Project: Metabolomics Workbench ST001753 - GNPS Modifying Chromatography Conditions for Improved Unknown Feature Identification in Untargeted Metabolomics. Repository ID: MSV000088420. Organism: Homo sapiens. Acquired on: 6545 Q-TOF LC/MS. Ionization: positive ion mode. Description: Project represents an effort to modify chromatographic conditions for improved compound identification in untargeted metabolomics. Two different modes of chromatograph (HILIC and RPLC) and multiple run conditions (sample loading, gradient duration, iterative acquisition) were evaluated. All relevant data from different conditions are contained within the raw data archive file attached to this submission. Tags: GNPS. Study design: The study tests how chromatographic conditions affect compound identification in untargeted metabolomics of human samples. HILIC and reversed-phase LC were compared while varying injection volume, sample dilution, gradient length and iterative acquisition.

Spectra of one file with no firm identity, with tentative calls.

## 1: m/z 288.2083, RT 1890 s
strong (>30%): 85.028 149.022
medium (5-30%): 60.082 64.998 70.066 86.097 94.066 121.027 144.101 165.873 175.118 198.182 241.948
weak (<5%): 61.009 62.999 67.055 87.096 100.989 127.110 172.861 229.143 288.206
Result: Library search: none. No formula scored well. By mass alone: 94.066 C6H8N+, 86.097 C5H12N+, 85.028 C4H5O2+, 70.066 C4H8N+.

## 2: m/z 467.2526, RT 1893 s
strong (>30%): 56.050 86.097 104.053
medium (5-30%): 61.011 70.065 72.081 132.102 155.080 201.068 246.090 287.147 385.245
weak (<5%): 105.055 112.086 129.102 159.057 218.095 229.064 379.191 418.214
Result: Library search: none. No formula scored well. By mass alone: 86.097 C5H12N+, 72.081 C4H10N+, 70.065 C4H8N+, 56.050 C3H6N+.

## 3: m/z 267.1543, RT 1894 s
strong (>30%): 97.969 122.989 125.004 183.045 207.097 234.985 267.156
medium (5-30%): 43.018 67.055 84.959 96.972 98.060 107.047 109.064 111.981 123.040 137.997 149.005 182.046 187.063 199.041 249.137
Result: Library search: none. No formula scored well. By mass alone: 67.055 C5H7+, 43.018 C2H3O+.

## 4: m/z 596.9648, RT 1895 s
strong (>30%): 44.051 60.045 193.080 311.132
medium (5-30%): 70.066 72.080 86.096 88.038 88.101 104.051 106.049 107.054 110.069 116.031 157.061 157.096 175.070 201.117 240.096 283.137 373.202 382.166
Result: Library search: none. No formula scored well. By mass alone: 106.049 C3H8NO3+, 88.038 C3H6NO2+, 86.096 C5H12N+, 72.080 C4H10N+, 70.066 C4H8N+, 60.045 C2H6NO+.

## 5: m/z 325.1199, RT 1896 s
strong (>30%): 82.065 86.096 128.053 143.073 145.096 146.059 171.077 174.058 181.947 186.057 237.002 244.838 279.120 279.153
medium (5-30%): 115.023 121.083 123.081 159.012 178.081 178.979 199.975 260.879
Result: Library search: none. No formula scored well. By mass alone: 145.096 C6H13N2O2+, 86.096 C5H12N+, 82.065 C5H8N+.

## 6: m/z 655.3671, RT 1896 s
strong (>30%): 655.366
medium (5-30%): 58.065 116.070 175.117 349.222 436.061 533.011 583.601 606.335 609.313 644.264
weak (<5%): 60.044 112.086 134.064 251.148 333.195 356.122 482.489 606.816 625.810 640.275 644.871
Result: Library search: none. No formula scored well. By mass alone: 116.070 C5H10NO2+, 60.044 C2H6NO+, 58.065 C3H8N+.

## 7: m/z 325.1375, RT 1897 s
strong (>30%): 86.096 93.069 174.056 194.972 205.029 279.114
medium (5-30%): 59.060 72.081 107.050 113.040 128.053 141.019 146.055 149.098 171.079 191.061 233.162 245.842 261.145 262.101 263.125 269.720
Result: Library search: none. No formula scored well. By mass alone: 141.019 C6H5O4+, 107.050 C7H7O+, 86.096 C5H12N+, 72.081 C4H10N+, 59.060 C2H7N2+.

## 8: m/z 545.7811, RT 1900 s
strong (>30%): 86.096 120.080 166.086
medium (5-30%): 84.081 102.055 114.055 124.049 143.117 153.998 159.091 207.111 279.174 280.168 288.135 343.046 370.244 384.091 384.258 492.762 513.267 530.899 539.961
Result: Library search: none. No formula scored well. By mass alone: 159.091 C10H11N2+, 114.055 C5H8NO2+, 102.055 C4H8NO2+, 86.096 C5H12N+, 84.081 C5H10N+.

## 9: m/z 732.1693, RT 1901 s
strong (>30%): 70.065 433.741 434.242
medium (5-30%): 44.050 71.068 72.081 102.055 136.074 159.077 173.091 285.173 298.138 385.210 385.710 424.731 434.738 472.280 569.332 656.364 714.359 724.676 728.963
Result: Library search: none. No formula scored well. By mass alone: 102.055 C4H8NO2+, 72.081 C4H10N+, 70.065 C4H8N+, 44.050 C2H6N+.

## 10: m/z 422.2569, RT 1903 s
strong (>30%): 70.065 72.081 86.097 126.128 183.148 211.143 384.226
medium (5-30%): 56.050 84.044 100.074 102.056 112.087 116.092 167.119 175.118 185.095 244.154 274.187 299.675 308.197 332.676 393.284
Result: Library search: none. No formula scored well. By mass alone: 167.119 C9H15N2O+, 126.128 C8H16N+, 102.056 C4H8NO2+, 86.097 C5H12N+, 72.081 C4H10N+, 70.065 C4H8N+, 56.050 C3H6N+.

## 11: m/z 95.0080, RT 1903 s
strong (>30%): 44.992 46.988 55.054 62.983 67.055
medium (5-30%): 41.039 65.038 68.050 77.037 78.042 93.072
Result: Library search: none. No formula scored well.

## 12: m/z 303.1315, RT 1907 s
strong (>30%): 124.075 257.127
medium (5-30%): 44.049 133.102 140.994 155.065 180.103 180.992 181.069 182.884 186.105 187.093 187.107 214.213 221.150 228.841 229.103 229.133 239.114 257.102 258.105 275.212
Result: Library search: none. No formula scored well. Precursor loses CH2O2 to 257.127, CH2O2 + H2O to 239.114. By mass alone: 133.102 C10H13+, 44.049 C2H6N+.

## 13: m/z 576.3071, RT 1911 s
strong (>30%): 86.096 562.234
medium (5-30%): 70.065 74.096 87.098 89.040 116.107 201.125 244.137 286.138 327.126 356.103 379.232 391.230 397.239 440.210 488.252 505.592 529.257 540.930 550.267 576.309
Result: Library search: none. No formula scored well. By mass alone: 86.096 C5H12N+, 74.096 C4H12N+, 70.065 C4H8N+.

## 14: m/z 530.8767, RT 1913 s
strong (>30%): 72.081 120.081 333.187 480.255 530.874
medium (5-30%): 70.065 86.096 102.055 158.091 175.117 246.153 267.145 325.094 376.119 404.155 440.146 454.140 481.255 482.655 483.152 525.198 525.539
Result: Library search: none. No formula scored well. By mass alone: 120.081 C8H10N+, 102.055 C4H8NO2+, 86.096 C5H12N+, 72.081 C4H10N+, 70.065 C4H8N+.

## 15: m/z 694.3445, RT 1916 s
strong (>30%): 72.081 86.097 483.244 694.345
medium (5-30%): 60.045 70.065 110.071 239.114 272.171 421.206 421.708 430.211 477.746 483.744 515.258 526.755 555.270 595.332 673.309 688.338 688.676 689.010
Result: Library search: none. No formula scored well. By mass alone: 86.097 C5H12N+, 72.081 C4H10N+, 70.065 C4H8N+, 60.045 C2H6NO+.

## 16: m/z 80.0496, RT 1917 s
strong (>30%): 51.023 [C4H3+ (loss of CH3N)] 53.039 [C4H5+ (loss of HCN)] 80.050 [C5H6N+ precursor]
medium (5-30%): 52.018 [C3H2N+ (loss of C2H4)]
Result: [M+H]+ of C5H5N; a weak lead is Pyridine, c1ccncc1 or something close to it.
Possible structures for C5H5N [M+H]+ (probability): Pyridine, c1ccncc1, p=0.37; 2-ethenylazete, C=CC1=CC=N1, p=0.09; azafulvene, C=C1C=CC=N1, p=0.05; other, p=0.49

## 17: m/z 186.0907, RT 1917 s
strong (>30%): 41.039 [C3H5+] 55.018 [C3H3O+] 57.070 130.065 [C9H8N+ (loss of C3H4O)] 130.159 144.080 [C10H10N+ (loss of C2H2O)] 158.097 [C11H12N+ (loss of CO)] 168.081 [C12H10N+ (loss of H2O)] 186.092 [C12H12NO+ precursor]
medium (5-30%): 71.048 [C4H7O+] 72.080 74.097 80.057 82.072 85.944 91.055 [C7H7+ (loss of C5H5NO)] 94.071 103.051 108.089 110.972 128.144 140.131
Result: Ion C12H12NO+, likely [M+H]+ of C12H11NO; structure open.

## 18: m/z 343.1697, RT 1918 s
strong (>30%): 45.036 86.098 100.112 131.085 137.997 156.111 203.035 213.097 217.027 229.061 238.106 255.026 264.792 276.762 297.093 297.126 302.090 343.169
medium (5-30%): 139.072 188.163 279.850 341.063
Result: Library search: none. No formula scored well. Precursor loses C2H6O to 297.126. By mass alone: 131.085 C10H11+, 100.112 C6H14N+.

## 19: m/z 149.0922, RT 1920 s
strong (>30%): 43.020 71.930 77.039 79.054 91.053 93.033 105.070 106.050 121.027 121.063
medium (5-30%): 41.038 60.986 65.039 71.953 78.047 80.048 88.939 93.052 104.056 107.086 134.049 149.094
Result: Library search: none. No formula scored well. By mass alone: 106.050 C3H8NO3+, 41.038 C3H5+.

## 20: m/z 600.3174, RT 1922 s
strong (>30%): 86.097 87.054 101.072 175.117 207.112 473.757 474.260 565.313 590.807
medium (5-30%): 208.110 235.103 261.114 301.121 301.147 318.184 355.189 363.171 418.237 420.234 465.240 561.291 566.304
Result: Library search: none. No formula scored well. By mass alone: 87.054 C3H7N2O+, 86.097 C5H12N+.

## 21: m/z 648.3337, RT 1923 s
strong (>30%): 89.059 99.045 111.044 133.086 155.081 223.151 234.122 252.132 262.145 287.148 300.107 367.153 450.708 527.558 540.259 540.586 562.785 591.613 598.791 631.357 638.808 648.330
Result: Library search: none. No formula scored well. By mass alone: 99.045 C5H7O2+, 89.059 C4H9O2+.

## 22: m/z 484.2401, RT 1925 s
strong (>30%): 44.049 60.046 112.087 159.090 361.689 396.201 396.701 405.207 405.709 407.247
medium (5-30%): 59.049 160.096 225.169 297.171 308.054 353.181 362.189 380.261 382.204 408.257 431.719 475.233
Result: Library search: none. No formula scored well. By mass alone: 59.049 C3H7O+, 44.049 C2H6N+.
